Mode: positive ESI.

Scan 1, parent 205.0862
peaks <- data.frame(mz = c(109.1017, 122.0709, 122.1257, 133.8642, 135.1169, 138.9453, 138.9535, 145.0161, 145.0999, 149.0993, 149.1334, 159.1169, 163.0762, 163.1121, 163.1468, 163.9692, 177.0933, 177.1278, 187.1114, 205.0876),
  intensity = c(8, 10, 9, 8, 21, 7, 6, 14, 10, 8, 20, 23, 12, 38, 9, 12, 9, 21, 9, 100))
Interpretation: Ion formula probably C12H13O3+. A better scan would help confirm this. Observed at 19.9 min.

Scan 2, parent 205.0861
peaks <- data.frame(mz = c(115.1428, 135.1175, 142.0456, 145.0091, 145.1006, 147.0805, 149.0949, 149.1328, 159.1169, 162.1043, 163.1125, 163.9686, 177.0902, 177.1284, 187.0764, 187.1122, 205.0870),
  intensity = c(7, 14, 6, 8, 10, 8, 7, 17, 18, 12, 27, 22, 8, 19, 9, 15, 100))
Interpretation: Ion formula probably C12H13O3+. A better scan would help confirm this. Observed at 21.5 min.

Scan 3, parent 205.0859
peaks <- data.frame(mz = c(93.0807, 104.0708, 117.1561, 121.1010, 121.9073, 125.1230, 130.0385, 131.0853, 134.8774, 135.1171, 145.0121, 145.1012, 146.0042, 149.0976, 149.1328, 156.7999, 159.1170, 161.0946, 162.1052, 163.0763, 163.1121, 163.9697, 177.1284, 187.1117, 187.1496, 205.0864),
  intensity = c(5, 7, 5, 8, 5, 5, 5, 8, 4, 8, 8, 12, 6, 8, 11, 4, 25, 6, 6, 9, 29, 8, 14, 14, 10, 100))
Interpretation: Ion formula probably C12H13O3+. The call may need more than this one scan. Observed at 24.1 min.

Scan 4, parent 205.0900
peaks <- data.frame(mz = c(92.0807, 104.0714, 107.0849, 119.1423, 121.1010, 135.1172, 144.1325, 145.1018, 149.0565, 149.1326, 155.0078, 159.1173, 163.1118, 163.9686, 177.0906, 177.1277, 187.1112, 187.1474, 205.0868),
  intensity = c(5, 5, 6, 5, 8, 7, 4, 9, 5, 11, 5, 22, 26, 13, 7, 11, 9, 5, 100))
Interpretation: No confident formula. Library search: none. Observed at 25.4 min.

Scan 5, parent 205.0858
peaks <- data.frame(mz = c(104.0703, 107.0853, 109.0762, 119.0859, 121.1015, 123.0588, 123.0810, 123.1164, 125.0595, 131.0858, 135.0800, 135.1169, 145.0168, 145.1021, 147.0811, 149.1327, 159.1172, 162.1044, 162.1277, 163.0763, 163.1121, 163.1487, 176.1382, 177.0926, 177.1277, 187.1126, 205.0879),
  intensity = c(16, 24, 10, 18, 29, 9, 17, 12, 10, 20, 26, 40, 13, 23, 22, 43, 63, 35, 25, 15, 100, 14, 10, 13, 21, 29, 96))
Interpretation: Ion formula probably C12H13O3+. A better scan would help confirm this. Observed at 26.6 min.

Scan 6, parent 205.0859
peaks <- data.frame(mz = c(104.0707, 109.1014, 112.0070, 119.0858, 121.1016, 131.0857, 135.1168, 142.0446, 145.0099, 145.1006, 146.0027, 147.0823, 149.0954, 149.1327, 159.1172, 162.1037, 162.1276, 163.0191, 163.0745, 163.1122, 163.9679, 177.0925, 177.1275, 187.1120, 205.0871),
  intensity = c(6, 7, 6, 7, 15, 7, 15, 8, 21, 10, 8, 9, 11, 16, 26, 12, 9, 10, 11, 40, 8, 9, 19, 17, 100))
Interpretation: Ion formula probably C12H13O3+. The call may need more than this one scan. Observed at 23.4 min.

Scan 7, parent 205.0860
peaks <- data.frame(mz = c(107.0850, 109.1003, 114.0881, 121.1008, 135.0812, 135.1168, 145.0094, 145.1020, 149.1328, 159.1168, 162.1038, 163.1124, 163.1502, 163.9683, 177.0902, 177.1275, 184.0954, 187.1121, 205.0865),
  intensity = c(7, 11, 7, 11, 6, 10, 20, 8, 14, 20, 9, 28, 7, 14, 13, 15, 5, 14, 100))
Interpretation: Ion formula probably C12H13O3+. The call may need more than this one scan. Observed at 22.1 min.

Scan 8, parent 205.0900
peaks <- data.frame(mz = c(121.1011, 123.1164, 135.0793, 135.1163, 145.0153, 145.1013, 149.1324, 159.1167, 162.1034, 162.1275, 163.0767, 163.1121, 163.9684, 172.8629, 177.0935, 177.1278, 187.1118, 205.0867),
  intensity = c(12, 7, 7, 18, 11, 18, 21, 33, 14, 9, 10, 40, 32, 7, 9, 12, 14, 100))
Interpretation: Fragments with one fitting formula: 159.1167 C12H15+, 123.1164 C9H15+. No confident formula. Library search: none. Observed at 21.2 min.

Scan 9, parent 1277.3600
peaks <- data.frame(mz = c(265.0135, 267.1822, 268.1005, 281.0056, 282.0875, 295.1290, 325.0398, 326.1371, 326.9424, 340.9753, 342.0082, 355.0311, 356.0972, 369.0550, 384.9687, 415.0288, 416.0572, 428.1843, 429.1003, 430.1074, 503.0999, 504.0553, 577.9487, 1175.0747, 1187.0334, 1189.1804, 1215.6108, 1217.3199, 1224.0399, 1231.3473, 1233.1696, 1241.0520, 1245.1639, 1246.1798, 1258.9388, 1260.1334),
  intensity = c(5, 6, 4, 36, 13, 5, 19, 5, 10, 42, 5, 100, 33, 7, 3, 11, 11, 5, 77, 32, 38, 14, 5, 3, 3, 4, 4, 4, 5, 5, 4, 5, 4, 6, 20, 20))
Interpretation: Likely siloxane background ion. A better scan would help confirm this. (p = 0.90). Observed at 26.0 min.

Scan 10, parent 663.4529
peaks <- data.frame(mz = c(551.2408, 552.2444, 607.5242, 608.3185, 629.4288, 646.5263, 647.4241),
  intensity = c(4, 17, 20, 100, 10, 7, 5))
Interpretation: The ion is C42H64O4P+. A better scan would help confirm this. Some main peaks are unassigned, so the spectrum may be mixed. Observed at 25.9 min.

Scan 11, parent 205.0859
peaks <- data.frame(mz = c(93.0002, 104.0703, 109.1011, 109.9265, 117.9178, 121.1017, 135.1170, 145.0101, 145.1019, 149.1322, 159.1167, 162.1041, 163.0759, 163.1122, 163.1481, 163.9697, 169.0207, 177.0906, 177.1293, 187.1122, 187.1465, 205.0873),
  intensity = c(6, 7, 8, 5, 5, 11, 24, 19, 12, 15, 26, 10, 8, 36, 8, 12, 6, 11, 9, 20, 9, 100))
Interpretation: Ion formula probably C12H13O3+. A better scan would help confirm this. Observed at 22.8 min.

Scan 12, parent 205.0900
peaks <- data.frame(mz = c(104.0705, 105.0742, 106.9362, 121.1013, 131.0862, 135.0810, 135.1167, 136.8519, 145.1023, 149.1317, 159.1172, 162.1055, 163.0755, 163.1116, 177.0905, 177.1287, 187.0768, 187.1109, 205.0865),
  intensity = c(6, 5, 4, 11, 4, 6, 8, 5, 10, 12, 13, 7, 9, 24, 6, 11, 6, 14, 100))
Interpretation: No confident formula. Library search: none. Observed at 27.1 min.

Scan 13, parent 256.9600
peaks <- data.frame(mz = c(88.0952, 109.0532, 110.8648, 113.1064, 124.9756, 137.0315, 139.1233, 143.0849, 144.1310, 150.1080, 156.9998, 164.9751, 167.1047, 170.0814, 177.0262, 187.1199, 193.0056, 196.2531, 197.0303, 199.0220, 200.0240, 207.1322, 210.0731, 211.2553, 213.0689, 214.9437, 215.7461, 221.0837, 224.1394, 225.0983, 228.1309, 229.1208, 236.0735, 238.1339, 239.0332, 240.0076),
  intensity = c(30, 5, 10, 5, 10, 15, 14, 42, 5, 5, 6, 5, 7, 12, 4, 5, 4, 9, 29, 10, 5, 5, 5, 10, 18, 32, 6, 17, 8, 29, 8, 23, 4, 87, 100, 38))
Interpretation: Likely inorganic or metal-containing ion. A better scan would help confirm this. (p = 0.78). Observed at 19.9 min.

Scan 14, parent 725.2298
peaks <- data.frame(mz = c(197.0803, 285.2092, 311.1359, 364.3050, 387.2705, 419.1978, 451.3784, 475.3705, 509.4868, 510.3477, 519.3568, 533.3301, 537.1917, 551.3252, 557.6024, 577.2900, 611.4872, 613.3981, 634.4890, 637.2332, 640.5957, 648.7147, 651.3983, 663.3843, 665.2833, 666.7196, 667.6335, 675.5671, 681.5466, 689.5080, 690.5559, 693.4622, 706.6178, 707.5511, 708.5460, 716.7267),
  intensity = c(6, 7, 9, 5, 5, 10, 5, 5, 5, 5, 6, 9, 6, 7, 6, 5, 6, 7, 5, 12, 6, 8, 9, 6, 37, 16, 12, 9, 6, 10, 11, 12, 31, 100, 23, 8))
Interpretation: Ion formula probably C33H41O18+. A better scan would help confirm this. Some main peaks are unassigned, so the spectrum may be mixed. Observed at 21.5 min.

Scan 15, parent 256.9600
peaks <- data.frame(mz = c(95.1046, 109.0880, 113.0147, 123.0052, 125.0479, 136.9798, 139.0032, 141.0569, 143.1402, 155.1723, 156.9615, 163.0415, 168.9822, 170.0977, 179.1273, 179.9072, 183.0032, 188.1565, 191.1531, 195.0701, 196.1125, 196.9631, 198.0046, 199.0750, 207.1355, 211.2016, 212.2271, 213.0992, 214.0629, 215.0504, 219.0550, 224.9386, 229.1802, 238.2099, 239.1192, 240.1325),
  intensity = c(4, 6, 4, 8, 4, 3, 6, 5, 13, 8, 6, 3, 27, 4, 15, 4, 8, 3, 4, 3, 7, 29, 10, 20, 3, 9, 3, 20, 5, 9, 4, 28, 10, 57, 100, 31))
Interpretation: Likely inorganic or metal-containing ion. A better scan would help confirm this. (p = 0.78). Observed at 20.4 min.

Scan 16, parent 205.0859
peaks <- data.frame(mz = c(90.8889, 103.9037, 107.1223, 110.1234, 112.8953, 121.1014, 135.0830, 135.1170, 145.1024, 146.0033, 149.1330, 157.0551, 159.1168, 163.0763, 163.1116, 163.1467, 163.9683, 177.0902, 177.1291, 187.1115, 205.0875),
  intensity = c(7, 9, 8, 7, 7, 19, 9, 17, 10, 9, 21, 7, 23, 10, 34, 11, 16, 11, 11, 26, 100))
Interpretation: Ion formula probably C12H13O3+. The call may need more than this one scan. Observed at 19.5 min.

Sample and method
Mass spectrometer: LTQ Velos ETD
Sample metadata: method: LC-MS/MS lipidomics, positive mode; run type: blank
Project: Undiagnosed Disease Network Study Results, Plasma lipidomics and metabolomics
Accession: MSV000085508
